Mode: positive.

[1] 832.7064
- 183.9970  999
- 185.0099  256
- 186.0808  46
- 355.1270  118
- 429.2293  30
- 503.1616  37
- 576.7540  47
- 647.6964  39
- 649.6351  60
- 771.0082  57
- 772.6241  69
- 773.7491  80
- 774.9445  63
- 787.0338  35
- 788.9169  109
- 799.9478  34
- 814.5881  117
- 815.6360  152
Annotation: Ion formula probably C48H97NO7P+. What was isolated is the M+2 isotope of that ion. Observed at 81.6 min.

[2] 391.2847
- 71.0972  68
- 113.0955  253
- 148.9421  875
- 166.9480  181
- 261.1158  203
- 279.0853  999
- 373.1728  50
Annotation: Ion formula probably C24H39O4+. Some main peaks are unassigned, so the spectrum may be mixed. Observed at 83.3 min.

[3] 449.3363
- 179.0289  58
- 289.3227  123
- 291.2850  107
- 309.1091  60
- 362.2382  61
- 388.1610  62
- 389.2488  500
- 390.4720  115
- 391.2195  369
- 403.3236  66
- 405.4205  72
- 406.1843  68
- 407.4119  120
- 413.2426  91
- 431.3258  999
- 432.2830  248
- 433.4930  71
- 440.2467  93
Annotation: Ion formula probably C26H45N2O4+. Observed at 83.5 min.

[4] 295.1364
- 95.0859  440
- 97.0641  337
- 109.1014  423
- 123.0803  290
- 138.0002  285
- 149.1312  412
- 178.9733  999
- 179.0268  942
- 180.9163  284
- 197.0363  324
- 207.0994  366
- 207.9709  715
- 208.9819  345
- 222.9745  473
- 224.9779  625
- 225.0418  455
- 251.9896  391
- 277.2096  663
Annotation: Low-mass fragments fit 109.1014 C8H13+, 95.0859 C7H11+. No confident formula. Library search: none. Observed at 86.8 min.

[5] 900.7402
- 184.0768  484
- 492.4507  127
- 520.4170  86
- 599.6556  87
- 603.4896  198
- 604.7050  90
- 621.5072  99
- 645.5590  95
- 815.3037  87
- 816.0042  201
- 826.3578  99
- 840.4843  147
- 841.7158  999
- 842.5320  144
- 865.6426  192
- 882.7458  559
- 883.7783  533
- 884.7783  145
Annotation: Ion formula probably C52H103NO8P+. Some main peaks are unassigned, so the spectrum may be mixed. Observed at 87.9 min.

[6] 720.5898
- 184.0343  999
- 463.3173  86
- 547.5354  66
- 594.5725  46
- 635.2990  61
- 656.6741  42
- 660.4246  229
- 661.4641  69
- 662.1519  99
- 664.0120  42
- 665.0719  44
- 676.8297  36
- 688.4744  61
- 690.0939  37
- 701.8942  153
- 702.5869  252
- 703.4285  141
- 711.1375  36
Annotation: Ion formula probably C40H83NO7P+. Observed at 88.0 min.

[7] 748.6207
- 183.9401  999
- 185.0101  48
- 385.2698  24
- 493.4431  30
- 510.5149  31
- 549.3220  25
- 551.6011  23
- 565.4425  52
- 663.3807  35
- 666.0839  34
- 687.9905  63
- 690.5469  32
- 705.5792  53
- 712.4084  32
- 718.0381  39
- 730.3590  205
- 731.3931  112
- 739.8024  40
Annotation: Ion formula probably C42H87NO7P+. Observed at 88.2 min.

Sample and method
Organism or sample type: Homo sapiens
Acquired on: LTQ Orbitrap Velos
Treatment: mock infection
Strain: Calu-3
Extract: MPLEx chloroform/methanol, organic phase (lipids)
Material: cultured lung cells, lipid extract
Method: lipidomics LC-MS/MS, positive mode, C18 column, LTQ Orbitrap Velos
Time: 7 h
Data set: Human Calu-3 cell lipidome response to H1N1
